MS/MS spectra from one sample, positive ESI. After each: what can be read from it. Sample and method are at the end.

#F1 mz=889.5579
s above 50% of base peak: [456.272]
m 15-50%: [457.276]
w below 15%: [116.076 / 155.079 / 287.134 / 357.284 [C21H38N2NaO+] / 415.944 / 417.279 / 438.263 / 441.293 / 447.337 / 458.276 / 490.200 / 672.876]
Ion C50H78N2NaO10+, likely [2M+Na]+ of C25H39NO5; structure open. Likely class: Benzene and substituted derivatives. Another ion of the same compound would help confirm this. (p = 0.83). RT 650 s.

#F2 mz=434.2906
s above 50% of base peak: [136.039 [C7H6NO2+] / 151.075 [C9H11O2+]]
m 15-50%: [152.078 / 154.048 [C7H8NO3+]]
w below 15%: [95.085 [C7H11+] / 137.043 / 141.127 [C9H17O+] / 165.090 [C10H13O2+] / 177.087 / 191.107 [C12H15O2+] / 221.116 [C13H17O3+] / 222.122 / 231.136 [C15H19O2+] / 253.251 [C17H33O+]]
Tentative composition C25H40NO5+. (p = 0.63). RT 654 s.

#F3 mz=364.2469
s above 50% of base peak: [136.039 [C7H6NO2+]]
m 15-50%: [108.044 [C6H6NO+] / 346.235 [C21H32NO3+] / 364.246 [C21H34NO4+ precursor]]
w below 15%: [109.102 [C8H13+] / 110.060 [C6H8NO+] / 123.115 / 137.041 / 138.050 / 154.047 / 206.075 / 211.203 [C14H27O+] / 320.251 / 347.236]
[M+H]+ of C21H33NO4; probably 2-hydroxy-5-(tetradecanoylamino)benzoic acid, CCCCCCCCCCCCCC(=O)Nc1ccc(O)c(C(=O)O)c1 or a near isomer. Likely class: Benzene and substituted derivatives. (p = 0.74). RT 675 s.
Possible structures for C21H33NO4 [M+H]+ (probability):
- 2-hydroxy-5-(tetradecanoylamino)benzoic acid, CCCCCCCCCCCCCC(=O)Nc1ccc(O)c(C(=O)O)c1: 0.74
- something else: 0.26

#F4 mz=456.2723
s above 50% of base peak: [456.271 [C25H39NNaO5+ precursor]]
m 15-50%: [165.089 / 355.219 / 438.263 [C25H37NNaO4+]]
w below 15%: [147.112 / 160.039 [C9H6NO2+] / 305.250 / 343.225 / 355.263 [C24H35O2+] / 356.221 / 373.222 / 438.313 / 439.266 / 440.266]
Tentative composition C25H39NNaO5+. Another ion of the same compound would help confirm this. (p = 0.61). RT 646 s.

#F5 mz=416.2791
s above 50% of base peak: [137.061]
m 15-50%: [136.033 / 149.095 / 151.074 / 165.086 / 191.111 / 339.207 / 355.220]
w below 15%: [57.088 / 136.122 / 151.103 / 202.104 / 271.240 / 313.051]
The ion is C25H38NO4+. Another ion of the same compound would help confirm this. Much of the strong signal is not assigned to this ion. RT 649 s.

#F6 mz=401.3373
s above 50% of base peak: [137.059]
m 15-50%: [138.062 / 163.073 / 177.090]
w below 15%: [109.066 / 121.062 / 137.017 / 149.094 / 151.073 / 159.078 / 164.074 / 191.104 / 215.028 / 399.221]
Candidate ion formulas, none certain: C27H45O2+ 0.45; C22H45N2O4+ 0.12. RT 744 s.

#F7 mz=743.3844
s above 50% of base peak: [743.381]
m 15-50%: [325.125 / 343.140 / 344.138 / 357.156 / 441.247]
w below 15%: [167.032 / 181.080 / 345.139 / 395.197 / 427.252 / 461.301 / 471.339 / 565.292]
Unassigned. RT 655 s.

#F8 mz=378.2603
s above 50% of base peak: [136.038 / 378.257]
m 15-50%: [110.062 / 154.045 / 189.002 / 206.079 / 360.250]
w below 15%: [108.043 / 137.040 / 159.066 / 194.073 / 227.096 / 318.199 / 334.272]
Precursor loses H2O to 360.250, CO2 to 334.272. RT 702 s.

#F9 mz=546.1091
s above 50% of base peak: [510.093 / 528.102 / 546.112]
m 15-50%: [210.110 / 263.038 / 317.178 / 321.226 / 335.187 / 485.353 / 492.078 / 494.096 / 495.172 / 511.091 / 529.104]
Precursor loses 3 H2O to 492.078. RT 680 s.

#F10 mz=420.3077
s above 50% of base peak: [136.037 [C7H6NO2+] / 420.308 [C25H42NO4+ precursor]]
m 15-50%: [108.044 [C6H6NO+] / 402.300 [C25H40NO3+] / 403.303]
w below 15%: [137.039 / 138.059 / 154.048 [C7H8NO3+] / 164.028 / 173.010 / 234.107 / 248.127 [C14H18NO3+] / 321.138 / 376.323]
Ion C25H42NO4+, likely [M+H]+ of C25H41NO4; structure open. Likely class: Benzene and substituted derivatives. (p = 0.79). RT 785 s.

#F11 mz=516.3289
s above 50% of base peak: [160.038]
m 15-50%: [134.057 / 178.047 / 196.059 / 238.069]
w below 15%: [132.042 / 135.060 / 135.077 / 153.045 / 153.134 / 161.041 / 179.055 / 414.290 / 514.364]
Unknown. RT 741 s.

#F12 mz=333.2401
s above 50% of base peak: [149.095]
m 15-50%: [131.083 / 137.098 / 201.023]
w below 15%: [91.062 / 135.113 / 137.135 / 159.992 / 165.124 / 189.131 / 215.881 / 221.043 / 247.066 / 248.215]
Tentative composition C21H33O3+. Much of the strong signal is not assigned to this ion. RT 661 s.

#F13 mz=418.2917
s above 50% of base peak: [136.038 [C7H6NO2+]]
m 15-50%: [152.031 / 154.048 [C7H8NO3+] / 232.096 [C13H14NO3+] / 400.280 [C25H38NO3+] / 418.291 [C25H40NO4+ precursor]]
w below 15%: [108.043 [C6H6NO+] / 134.021 / 137.042 / 138.054 [C7H8NO2+] / 180.027 [C8H6NO4+] / 204.064 [C11H10NO3+] / 246.114 / 274.140 [C16H20NO3+]]
Tentatively the lipid FA 18:1 amide of 5-aminosalicylic acid (C25H39NO4, [M+H]+). (p = 0.62). RT 748 s.

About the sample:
Organism: Homo sapiens
MS platform: maXis
Study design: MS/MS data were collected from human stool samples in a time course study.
Method: maXis instrument, MS/MS
Material: stool
Project: Human Stool Study from Human Stool
Accession: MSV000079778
